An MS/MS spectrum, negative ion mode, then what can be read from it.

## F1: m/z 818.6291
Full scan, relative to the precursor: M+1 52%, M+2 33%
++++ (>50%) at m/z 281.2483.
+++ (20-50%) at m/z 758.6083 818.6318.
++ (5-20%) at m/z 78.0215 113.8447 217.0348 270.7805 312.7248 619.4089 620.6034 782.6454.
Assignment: Ion formula probably C45H89NO9P-. RT = 12.1 min Collision energy 25.
Fragment ions: 281.2483 C18H33O2-; 758.6083 C43H85NO7P- loss of C2H4O2; 818.6318 C45H89NO9P- (precursor)

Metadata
Source: Homo sapiens
Instrument: Thermo Q Exactive Orbitrap
Material: renal cancer cells
Medium: DMEM with 10% fetal bovine serum
Genotype: STBD1 knockdown (shSTBD1)
Method: negative ion mode
Extract: methanol-chloroform lipid extraction
Strain: RCC4
Study: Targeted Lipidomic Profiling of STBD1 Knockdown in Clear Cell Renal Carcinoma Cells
